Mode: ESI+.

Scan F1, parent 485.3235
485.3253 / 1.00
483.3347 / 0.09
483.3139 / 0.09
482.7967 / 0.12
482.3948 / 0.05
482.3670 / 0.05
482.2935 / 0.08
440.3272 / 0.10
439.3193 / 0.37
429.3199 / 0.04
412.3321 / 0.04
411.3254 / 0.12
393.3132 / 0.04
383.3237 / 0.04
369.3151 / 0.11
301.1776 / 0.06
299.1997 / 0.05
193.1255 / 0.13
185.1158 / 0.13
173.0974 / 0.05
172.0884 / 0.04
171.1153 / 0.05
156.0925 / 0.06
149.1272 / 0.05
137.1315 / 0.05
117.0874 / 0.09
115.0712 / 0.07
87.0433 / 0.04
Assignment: Likely formula C30H44O5 ([M+H]+, ion C30H45O5+). This scan alone may not settle the call. tR 6.6 min.
Peaks: m/z 87.0433 C4H7O2+; m/z 137.1315 C10H17+; m/z 156.0925 C12H12+•; m/z 171.1153 C13H15+; m/z 172.0884 C12H12O+•; m/z 185.1158 C10H17O3+; m/z 299.1997 C20H27O2+; m/z 301.1776 C19H25O3+; m/z 369.3151 C26H41O+; m/z 393.3132 C28H41O+ (C2H4O4 lost); m/z 411.3254 C28H43O2+ (C2H2O3 lost); m/z 412.3321 C28H44O2+•; m/z 439.3193 C29H43O3+ (CH2O2 lost); m/z 440.3272 C29H44O3+•; m/z 485.3253 precursor

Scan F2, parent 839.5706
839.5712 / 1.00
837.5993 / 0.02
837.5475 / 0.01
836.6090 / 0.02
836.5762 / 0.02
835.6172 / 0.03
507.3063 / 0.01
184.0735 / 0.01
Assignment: Best ion formula, uncertain: C41H84NaO15+. This ion alone may not settle the call. tR 6.6 min.

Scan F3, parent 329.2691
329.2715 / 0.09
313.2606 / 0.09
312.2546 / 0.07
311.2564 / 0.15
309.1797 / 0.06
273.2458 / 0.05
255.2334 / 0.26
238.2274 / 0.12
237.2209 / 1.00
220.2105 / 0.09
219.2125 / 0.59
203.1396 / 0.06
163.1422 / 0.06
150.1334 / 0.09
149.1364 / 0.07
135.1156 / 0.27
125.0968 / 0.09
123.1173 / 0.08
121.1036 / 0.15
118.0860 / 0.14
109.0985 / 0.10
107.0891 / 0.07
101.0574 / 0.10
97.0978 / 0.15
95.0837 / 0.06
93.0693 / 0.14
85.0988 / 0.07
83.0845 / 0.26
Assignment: Likely formula C19H36O4 ([M+H]+, ion C19H37O4+). Class: Glycerolipids. This scan alone may not settle the call. tR 6.6 min.
Peaks: m/z 83.0845 C6H11+; m/z 93.0693 C7H9+; m/z 123.1173 C9H15+; m/z 135.1156 C10H15+; m/z 237.2209 C16H29O+ (C3H8O3 lost); m/z 311.2564 C19H35O3+ (H2O lost)

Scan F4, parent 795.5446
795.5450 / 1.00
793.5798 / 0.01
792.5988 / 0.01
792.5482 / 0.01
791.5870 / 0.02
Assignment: Best ion formula, uncertain: C39H80NaO14+. This ion alone may not settle the call. tR 6.6 min.

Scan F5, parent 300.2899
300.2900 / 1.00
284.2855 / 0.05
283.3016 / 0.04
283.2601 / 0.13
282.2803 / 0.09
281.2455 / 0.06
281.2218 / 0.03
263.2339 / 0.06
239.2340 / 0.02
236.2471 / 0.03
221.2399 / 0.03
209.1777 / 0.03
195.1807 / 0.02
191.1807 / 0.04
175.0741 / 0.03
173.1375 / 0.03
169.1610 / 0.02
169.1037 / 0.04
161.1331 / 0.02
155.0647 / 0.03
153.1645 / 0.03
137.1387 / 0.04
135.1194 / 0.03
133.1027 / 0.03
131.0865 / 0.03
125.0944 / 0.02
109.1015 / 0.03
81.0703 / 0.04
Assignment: The ion is C18H38NO2+. tR 6.6 min.

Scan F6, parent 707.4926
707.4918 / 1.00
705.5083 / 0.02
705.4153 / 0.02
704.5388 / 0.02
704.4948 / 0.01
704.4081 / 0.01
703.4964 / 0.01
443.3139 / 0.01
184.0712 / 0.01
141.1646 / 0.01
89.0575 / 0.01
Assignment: Best ion formula, uncertain: C35H72NaO12+. This ion alone may not settle the call. tR 6.6 min.

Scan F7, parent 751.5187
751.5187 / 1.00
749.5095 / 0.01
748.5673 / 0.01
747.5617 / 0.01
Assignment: Best ion formula, uncertain: C37H76NaO13+. This ion alone may not settle the call. tR 6.6 min.

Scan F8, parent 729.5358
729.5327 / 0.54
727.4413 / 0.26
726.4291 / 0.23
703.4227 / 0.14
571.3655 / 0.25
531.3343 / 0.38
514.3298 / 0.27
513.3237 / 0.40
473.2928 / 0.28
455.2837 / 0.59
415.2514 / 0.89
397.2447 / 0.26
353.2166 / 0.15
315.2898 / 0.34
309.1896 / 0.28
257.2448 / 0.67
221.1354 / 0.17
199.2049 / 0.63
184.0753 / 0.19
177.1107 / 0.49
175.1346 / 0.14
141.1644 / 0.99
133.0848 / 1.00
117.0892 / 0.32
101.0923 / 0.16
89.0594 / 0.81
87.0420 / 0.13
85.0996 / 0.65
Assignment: Likely formula C37H76O13 ([M+H]+, ion C37H77O13+). Class: Organooxygen compounds. tR 6.6 min.
Peaks: m/z 89.0594 C4H9O2+; m/z 133.0848 C6H13O3+; m/z 177.1107 C8H17O4+; m/z 199.2049 C13H27O+; m/z 309.1896 C14H29O7+; m/z 315.2898 C19H39O3+; m/z 353.2166 C16H33O8+; m/z 415.2514 C18H39O10+; m/z 455.2837 C21H43O10+; m/z 473.2928 C21H45O11+; m/z 513.3237 C24H49O11+; m/z 531.3343 C24H51O12+; m/z 571.3655 C27H55O12+; m/z 729.5327 precursor
Possible structures for C37H76O13 [M+H]+ (probability): CCCCCCCCCCOCC(C)OCC(C)OCC(C)OCCOCCOCCOCCOCCOCCOCCOCCOCCO (in silico) (21%); something else (79%)

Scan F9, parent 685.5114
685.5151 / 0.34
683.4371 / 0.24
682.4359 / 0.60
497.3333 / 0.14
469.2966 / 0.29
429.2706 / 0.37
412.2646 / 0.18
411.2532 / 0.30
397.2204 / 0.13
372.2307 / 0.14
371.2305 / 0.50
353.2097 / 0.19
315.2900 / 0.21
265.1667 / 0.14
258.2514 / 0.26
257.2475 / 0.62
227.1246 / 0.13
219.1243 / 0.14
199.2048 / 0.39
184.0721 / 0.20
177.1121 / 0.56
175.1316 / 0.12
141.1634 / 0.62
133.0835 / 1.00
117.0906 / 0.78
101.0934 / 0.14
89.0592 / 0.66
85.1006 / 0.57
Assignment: Best ion formula, uncertain: C35H73O12+. This scan alone may not settle the call. tR 6.6 min.

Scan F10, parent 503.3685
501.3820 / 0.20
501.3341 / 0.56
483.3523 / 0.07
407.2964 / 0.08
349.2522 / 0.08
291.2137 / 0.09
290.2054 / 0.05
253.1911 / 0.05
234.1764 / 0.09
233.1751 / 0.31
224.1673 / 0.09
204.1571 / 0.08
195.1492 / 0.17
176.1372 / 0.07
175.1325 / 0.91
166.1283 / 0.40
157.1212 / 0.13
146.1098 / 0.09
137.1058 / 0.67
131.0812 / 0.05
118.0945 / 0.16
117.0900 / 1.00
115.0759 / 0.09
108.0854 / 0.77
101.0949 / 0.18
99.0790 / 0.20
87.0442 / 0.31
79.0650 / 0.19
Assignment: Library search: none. No formula scored well. Small ions: 131.0812 C5H11N2O2+, 87.0442 C4H7O2+. tR 6.6 min.

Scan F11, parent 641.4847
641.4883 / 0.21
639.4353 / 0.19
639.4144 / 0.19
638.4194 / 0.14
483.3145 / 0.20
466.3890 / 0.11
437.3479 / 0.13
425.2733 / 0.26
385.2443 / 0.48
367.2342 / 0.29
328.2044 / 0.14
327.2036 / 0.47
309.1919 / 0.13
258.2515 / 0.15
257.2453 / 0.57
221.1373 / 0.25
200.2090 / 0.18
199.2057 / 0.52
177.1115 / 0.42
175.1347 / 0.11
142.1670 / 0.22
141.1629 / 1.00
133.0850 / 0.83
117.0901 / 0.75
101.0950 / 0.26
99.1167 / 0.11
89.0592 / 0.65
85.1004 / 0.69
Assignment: Tentatively CCCCCCCCCCOCC(C)OCC(C)OCC(C)OCCOCCOCCOCCOCCOCCOCCO or a related isomer (C33H68O11, [M+H]+). Class: Organooxygen compounds. tR 6.6 min.
Peaks: m/z 85.1004 C6H13+; m/z 89.0592 C4H9O2+; m/z 99.1167 C7H15+; m/z 101.0950 C6H13O+; m/z 117.0901 C6H13O2+; m/z 133.0850 C6H13O3+; m/z 141.1629 C10H21+; m/z 177.1115 C8H17O4+; m/z 199.2057 C13H27O+; m/z 221.1373 C10H21O5+; m/z 425.2733 C20H41O9+; m/z 483.3145 C23H47O10+
Possible structures for C33H68O11 [M+H]+ (probability): CCCCCCCCCCOCC(C)OCC(C)OCC(C)OCCOCCOCCOCCOCCOCCOCCO (61%); something else (39%)

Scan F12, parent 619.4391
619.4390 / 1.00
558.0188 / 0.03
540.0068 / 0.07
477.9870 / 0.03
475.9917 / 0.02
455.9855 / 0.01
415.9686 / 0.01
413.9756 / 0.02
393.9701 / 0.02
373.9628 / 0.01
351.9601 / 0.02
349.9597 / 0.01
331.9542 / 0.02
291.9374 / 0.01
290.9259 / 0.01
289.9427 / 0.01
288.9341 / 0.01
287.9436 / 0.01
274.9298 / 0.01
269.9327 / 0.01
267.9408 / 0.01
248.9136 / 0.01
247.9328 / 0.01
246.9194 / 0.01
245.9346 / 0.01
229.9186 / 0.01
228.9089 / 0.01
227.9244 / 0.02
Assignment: The ion is C31H64NaO10+. This ion alone may not settle the call. tR 6.7 min.

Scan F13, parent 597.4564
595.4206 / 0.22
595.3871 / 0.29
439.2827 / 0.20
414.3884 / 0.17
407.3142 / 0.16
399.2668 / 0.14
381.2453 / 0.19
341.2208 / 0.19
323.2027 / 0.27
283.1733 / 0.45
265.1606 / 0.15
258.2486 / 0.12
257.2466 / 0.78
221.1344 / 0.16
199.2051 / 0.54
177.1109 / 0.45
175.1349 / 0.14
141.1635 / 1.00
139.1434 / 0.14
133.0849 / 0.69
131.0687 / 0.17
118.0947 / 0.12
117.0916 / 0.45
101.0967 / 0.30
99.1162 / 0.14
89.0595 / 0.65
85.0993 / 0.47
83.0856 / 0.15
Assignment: Likely CCCCCCCCCCOCC(C)OCC(C)OCC(C)OCCOCCOCCOCCOCCOCCO or a close isomer (C31H64O10, [M+H]+). Class: Organooxygen compounds. tR 6.7 min.
Peaks: m/z 83.0856 C6H11+; m/z 89.0595 C4H9O2+; m/z 99.1162 C7H15+; m/z 101.0967 C6H13O+; m/z 133.0849 C6H13O3+; m/z 141.1635 C10H21+; m/z 177.1109 C8H17O4+; m/z 199.2051 C13H27O+; m/z 257.2466 C16H33O2+; m/z 283.1733 C12H27O7+; m/z 381.2453 C18H37O8+
Possible structures for C31H64O10 [M+H]+ (probability): CCCCCCCCCCOCC(C)OCC(C)OCC(C)OCCOCCOCCOCCOCCOCCO (70%); something else (30%)

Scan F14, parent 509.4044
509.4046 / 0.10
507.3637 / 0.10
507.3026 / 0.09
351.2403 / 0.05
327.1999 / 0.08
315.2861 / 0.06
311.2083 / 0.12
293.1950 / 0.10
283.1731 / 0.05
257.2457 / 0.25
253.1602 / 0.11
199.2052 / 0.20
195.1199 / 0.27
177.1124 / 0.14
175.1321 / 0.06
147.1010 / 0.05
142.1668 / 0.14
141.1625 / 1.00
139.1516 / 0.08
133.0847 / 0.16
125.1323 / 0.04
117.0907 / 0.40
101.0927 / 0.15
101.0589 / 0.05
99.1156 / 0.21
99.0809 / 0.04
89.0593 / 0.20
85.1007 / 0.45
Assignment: Likely formula C27H56O8 ([M+H]+, ion C27H57O8+). This scan alone may not settle the call. tR 6.7 min.
Peaks: m/z 85.1007 C6H13+; m/z 99.0809 C6H11O+; m/z 99.1156 C7H15+; m/z 101.0589 C5H9O2+; m/z 117.0907 C6H13O2+; m/z 125.1323 C9H17+; m/z 141.1625 C10H21+; m/z 147.1010 C7H15O3+; m/z 175.1321 C9H19O3+; m/z 199.2052 C13H27O+; m/z 257.2457 C16H33O2+; m/z 283.1731 C12H27O7+; m/z 293.1950 C14H29O6+; m/z 327.1999 C14H31O8+; m/z 509.4046 precursor

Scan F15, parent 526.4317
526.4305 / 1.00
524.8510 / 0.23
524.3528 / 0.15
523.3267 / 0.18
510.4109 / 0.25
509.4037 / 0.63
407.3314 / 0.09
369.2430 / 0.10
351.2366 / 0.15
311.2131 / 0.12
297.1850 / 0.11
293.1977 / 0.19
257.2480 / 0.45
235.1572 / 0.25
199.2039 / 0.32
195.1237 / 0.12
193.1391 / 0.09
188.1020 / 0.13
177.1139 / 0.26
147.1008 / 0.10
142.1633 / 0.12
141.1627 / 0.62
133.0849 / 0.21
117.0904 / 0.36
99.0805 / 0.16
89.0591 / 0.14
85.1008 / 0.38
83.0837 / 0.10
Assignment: Best ion formula, uncertain: C27H60NO8+. tR 6.7 min.
